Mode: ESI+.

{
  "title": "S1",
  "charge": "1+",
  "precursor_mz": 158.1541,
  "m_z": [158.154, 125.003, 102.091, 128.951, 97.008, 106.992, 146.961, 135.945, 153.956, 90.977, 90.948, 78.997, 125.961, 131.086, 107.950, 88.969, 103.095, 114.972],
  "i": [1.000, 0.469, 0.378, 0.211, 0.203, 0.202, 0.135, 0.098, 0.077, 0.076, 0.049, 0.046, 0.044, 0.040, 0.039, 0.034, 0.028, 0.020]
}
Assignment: Unknown. RT = 8.2 min

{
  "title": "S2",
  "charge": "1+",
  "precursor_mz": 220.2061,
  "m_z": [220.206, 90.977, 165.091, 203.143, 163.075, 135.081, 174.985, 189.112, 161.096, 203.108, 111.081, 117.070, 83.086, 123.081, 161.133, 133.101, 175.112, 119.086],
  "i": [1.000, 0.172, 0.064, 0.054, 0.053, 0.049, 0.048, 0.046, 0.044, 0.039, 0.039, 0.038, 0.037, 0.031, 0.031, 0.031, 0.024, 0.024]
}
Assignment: Low-mass fragments fit 161.133 C12H17+, 133.101 C10H13+, 119.086 C9H11+, 83.086 C6H11+. RT = 8.2 min

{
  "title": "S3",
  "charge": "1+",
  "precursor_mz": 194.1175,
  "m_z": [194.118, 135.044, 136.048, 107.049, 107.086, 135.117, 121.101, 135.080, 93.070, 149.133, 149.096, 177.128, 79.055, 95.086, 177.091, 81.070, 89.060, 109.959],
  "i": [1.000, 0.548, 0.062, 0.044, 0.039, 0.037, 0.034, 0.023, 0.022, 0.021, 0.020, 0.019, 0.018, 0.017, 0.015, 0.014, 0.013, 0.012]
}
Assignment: Low-mass fragments fit 135.117 C10H15+, 121.101 C9H13+, 107.086 C8H11+. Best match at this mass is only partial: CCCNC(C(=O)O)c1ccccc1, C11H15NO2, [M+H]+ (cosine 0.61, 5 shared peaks). RT = 8.2 min

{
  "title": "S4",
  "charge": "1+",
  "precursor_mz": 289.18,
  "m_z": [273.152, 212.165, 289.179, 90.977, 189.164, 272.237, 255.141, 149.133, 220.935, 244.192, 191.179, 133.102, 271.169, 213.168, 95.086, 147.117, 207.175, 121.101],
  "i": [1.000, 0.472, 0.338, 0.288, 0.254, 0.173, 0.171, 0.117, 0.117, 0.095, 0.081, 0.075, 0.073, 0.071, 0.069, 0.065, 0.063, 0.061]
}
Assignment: Low-mass fragments fit 149.133 C11H17+, 147.117 C11H15+, 133.102 C10H13+, 121.101 C9H13+, 95.086 C7H11+. RT = 8.3 min

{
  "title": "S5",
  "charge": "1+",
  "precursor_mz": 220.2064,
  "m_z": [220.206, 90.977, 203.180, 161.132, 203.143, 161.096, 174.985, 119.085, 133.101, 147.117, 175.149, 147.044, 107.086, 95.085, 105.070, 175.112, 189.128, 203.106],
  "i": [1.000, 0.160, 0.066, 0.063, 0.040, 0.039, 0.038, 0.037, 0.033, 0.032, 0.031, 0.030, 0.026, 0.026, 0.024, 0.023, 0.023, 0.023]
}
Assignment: Low-mass fragments fit 161.132 C12H17+, 147.117 C11H15+, 133.101 C10H13+, 107.086 C8H11+, 105.070 C8H9+, 95.085 C7H11+. RT = 8.4 min

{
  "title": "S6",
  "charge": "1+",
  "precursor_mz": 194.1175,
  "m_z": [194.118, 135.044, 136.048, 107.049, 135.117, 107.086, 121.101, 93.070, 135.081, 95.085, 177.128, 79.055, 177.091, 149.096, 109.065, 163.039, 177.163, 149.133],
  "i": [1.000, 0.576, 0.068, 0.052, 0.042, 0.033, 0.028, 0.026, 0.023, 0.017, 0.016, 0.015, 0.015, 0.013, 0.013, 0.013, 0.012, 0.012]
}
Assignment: Low-mass fragments fit 135.117 C10H15+, 107.086 C8H11+. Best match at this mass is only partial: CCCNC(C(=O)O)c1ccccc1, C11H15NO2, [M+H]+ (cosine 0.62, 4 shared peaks). RT = 8.1 min

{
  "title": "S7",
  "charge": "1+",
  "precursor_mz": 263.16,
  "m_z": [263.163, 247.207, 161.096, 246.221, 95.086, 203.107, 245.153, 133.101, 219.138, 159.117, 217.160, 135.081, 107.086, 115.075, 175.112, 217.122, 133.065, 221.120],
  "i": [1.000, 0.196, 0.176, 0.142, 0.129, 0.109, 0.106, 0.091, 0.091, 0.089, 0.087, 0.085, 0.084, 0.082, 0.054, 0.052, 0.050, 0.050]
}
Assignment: Low-mass fragments fit 159.117 C12H15+, 133.101 C10H13+, 107.086 C8H11+, 95.086 C7H11+. RT = 8.6 min

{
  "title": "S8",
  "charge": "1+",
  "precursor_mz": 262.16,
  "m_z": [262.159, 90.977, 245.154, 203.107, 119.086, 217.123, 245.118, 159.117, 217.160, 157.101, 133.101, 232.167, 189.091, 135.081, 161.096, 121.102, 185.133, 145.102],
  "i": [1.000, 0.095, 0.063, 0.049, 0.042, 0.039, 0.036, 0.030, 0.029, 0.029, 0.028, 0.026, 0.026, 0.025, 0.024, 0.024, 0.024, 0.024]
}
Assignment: Low-mass fragments fit 157.101 C12H13+. RT = 8.3 min

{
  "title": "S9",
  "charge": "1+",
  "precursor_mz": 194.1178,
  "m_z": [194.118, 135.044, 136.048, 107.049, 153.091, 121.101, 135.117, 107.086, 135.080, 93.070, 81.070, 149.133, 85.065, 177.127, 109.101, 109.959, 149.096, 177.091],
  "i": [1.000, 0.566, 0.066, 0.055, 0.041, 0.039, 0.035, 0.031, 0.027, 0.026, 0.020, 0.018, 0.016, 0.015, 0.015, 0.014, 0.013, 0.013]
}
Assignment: Low-mass fragments fit 135.117 C10H15+, 121.101 C9H13+, 107.086 C8H11+. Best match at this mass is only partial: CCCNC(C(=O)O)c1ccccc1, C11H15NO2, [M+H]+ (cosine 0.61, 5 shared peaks). RT = 8.5 min

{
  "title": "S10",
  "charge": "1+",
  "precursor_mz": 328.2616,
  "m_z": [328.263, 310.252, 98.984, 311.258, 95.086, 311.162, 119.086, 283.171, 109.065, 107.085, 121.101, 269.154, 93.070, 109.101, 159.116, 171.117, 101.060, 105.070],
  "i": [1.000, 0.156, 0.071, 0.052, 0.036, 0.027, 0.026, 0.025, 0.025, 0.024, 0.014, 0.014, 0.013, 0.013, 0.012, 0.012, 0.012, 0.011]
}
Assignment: Low-mass fragments fit 171.117 C13H15+, 121.101 C9H13+, 119.086 C9H11+, 109.101 C8H13+, 105.070 C8H9+, 95.086 C7H11+, 93.070 C7H9+. RT = 8.3 min

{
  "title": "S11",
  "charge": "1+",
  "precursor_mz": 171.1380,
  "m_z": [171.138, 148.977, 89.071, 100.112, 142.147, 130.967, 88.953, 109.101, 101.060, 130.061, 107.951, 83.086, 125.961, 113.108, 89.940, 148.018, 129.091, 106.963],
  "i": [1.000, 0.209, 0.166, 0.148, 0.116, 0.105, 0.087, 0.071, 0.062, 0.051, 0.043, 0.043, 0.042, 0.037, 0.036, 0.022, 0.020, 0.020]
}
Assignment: Low-mass fragments fit 113.108 C6H13N2+, 109.101 C8H13+, 100.112 C6H14N+, 83.086 C6H11+. RT = 8.5 min

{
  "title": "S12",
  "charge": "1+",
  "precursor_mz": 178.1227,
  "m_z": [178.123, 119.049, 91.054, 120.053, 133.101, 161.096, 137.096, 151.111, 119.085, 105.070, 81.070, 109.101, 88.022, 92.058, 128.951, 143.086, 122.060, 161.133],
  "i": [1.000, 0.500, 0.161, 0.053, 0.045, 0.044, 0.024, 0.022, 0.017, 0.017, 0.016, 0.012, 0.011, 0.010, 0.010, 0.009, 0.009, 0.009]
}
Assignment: Low-mass fragments fit 133.101 C10H13+, 91.054 C7H7+. RT = 8.4 min

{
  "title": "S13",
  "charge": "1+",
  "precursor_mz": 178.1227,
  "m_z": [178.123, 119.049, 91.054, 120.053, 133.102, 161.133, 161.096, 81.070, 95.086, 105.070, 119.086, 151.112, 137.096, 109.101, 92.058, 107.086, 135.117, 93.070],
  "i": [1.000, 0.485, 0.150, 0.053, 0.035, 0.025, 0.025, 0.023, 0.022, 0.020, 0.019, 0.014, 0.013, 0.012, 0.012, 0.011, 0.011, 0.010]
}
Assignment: Low-mass fragments fit 133.102 C10H13+, 91.054 C7H7+. RT = 8.3 min

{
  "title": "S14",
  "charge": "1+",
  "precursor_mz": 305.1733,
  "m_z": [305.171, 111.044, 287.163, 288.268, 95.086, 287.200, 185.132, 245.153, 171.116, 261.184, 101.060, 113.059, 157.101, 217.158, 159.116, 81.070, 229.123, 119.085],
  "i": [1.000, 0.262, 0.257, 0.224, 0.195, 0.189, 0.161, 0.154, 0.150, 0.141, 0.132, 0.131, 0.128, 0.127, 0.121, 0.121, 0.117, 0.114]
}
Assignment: Low-mass fragments fit 95.086 C7H11+, 81.070 C6H9+. RT = 8.3 min

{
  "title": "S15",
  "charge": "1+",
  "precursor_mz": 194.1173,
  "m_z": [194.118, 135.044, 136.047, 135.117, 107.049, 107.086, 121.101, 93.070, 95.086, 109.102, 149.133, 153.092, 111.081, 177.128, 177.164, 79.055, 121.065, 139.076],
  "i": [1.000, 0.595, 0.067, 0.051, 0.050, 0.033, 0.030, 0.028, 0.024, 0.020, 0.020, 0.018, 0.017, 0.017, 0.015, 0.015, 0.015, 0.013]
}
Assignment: Low-mass fragments fit 135.117 C10H15+, 121.101 C9H13+, 107.086 C8H11+. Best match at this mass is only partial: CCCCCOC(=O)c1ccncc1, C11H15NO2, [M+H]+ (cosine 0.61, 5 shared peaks). RT = 8.5 min

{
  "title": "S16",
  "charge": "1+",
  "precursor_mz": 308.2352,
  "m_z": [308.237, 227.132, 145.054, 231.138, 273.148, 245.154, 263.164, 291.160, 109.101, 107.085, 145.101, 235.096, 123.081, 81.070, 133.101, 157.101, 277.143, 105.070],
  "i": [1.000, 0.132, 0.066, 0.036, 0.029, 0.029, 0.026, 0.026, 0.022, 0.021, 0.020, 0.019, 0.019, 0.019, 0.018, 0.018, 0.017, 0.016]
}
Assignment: Low-mass fragments fit 157.101 C12H13+, 145.101 C11H13+, 133.101 C10H13+, 109.101 C8H13+, 107.085 C8H11+, 105.070 C8H9+, 81.070 C6H9+. RT = 8.4 min

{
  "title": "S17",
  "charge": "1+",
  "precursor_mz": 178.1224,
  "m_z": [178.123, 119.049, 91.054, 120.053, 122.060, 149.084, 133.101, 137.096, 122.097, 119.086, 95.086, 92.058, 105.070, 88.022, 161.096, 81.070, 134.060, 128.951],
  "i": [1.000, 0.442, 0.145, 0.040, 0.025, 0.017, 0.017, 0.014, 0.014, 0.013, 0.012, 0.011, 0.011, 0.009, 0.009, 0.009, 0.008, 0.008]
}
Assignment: Low-mass fragments fit 91.054 C7H7+. RT = 8.5 min

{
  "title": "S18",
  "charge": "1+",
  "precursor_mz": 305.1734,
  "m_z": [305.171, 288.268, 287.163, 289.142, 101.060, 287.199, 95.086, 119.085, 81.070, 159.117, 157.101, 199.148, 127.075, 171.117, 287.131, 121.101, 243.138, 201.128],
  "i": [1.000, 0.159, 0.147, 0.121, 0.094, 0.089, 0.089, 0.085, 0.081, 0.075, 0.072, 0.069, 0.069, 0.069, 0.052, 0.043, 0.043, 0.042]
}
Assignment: Low-mass fragments fit 171.117 C13H15+, 159.117 C12H15+, 119.085 C9H11+, 95.086 C7H11+, 81.070 C6H9+. RT = 8.1 min

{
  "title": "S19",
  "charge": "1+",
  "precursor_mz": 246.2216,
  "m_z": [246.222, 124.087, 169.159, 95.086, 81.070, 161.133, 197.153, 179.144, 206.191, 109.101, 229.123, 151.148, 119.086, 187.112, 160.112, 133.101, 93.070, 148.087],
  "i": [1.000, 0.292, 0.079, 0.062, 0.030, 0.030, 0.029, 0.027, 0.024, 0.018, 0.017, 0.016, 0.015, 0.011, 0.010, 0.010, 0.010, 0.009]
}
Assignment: Low-mass fragments fit 161.133 C12H17+, 151.148 C11H19+, 119.086 C9H11+, 109.101 C8H13+, 95.086 C7H11+, 81.070 C6H9+. RT = 8.3 min

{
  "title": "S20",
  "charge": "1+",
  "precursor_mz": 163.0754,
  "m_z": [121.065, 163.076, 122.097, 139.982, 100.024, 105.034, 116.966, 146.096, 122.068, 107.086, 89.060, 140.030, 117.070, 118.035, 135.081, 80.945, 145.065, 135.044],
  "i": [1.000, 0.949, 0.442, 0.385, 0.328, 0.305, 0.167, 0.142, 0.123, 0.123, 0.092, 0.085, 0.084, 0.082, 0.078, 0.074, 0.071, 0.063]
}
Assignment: Low-mass fragments fit 117.070 C9H9+, 107.086 C8H11+. RT = 8.3 min

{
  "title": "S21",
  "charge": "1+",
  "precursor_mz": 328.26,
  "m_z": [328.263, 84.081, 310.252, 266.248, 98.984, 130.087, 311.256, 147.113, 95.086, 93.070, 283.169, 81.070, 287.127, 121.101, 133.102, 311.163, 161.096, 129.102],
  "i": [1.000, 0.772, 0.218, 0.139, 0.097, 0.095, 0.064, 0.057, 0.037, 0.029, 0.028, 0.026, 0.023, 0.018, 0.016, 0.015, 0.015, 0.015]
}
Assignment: Low-mass fragments fit 84.081 C5H10N+. RT = 8.4 min

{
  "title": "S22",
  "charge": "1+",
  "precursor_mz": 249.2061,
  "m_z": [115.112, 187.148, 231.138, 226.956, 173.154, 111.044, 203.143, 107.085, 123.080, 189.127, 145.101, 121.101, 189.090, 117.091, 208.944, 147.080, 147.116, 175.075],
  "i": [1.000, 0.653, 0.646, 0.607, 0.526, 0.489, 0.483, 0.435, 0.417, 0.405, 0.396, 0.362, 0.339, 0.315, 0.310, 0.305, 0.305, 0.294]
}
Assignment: Not annotated. RT = 8.3 min

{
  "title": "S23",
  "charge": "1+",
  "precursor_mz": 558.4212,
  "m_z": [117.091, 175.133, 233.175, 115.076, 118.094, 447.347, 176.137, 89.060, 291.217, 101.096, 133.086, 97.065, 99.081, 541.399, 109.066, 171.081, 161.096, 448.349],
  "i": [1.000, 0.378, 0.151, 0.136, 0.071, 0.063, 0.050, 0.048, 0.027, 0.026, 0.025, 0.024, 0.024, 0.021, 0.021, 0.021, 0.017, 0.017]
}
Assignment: No confident match or formula. RT = 8.4 min

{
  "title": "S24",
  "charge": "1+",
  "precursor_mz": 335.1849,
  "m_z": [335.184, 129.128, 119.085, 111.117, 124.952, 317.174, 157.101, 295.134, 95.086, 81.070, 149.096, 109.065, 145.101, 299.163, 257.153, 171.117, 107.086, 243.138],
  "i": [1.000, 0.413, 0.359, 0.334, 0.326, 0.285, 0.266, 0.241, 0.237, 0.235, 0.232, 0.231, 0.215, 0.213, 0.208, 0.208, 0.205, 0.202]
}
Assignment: Low-mass fragments fit 171.117 C13H15+, 157.101 C12H13+, 145.101 C11H13+, 119.085 C9H11+, 111.117 C8H15+, 107.086 C8H11+, 95.086 C7H11+, 81.070 C6H9+. RT = 8.2 min

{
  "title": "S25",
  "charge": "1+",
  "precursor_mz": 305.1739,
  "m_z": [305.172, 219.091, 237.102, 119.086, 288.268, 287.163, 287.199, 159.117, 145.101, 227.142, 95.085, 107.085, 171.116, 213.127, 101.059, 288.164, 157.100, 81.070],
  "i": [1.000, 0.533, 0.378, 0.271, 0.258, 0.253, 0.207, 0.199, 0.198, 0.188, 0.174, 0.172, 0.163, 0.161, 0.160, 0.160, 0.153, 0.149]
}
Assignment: Low-mass fragments fit 119.086 C9H11+, 95.085 C7H11+, 81.070 C6H9+. RT = 8.3 min

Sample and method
Source given for the study: environmental samples
Acquired on: Q Exactive
Preparation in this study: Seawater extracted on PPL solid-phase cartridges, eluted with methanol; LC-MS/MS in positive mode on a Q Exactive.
Material: seawater dissolved organic matter
Method: positive mode
Extract: PPL solid-phase extraction
Title: Marine DOM Hawaii K-Bay Survey
Tags: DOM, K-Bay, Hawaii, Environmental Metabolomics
